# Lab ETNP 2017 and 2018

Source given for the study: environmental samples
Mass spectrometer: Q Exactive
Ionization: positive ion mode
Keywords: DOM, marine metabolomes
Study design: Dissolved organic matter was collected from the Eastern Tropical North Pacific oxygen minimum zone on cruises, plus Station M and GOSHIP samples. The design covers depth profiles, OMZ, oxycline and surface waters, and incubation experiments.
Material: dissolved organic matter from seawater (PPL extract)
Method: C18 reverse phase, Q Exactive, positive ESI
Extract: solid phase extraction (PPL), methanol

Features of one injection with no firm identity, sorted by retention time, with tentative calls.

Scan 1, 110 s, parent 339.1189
main peaks, 20-100%	275.0983	293.1126 [C14H17N2O5+ loss of CH2O2]	303.0961	321.1076 [C15H17N2O6+ loss of H2O]	321.1452	339.1183 [C15H19N2O7+ precursor]
other peaks, 0-20%	229.0871	276.0872 [C14H14NO5+ loss of CH5NO2]	277.1179 [C14H17N2O4+ loss of CH2O3]	279.0981 [C13H15N2O5+ loss of C2H4O2]	279.1341	303.1331	322.0934	322.1369
Assignment: C15H19N2O7+; most likely C15H18N2O7 as [M+H]+. No structure assigned.

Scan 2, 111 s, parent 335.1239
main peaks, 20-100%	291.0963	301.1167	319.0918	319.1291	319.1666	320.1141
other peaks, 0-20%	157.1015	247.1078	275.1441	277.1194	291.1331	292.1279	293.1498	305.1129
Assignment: Reads as metal adduct ion.

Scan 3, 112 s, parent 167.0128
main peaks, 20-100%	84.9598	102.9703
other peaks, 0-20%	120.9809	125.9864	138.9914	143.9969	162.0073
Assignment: Reads as inorganic or metal-containing ion.

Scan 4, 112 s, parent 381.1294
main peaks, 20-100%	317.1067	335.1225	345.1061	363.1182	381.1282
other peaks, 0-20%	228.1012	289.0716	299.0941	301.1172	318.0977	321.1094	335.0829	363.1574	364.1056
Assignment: Ion formula C17H21N2O8+; adduct and structure open. A better scan would help confirm this.

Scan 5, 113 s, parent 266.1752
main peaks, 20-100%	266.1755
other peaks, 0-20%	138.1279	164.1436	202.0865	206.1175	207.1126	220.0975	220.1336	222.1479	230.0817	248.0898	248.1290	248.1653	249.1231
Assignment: Ion formula C15H24NO3+; adduct and structure open. A better scan would help confirm this.

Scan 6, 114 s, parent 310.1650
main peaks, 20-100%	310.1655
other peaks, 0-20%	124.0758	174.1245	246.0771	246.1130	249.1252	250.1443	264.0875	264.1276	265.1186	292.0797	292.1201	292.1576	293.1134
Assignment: Tentative composition C16H24NO5+.

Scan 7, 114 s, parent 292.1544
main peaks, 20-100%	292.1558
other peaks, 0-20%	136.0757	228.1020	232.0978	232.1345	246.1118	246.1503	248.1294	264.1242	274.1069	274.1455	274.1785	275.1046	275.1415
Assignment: Ion formula C16H22NO4+; adduct and structure open.

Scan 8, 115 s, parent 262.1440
main peaks, 20-100%	262.1445 [C15H20NO3+ precursor]
other peaks, 0-20%	174.0911 [C11H12NO+ loss of C4H8O2]	190.1230 [C12H16NO+ loss of C3H4O2]	198.1273 [C14H16N+ loss of CH2O2 + H2O]	200.1440 [C14H18N+ loss of CH2O3]	202.0862 [C12H12NO2+ loss of C3H8O]	202.1233 [C13H16NO+ loss of C2H4O2]	216.1029 [C13H14NO2+ loss of C2H6O]	216.1392 [C14H18NO+ loss of CH2O2]	218.1165	230.1025	234.1127 [C13H16NO3+ loss of C2H4]	244.0973	244.1349
Assignment: Ion formula C15H20NO3+; adduct and structure open.
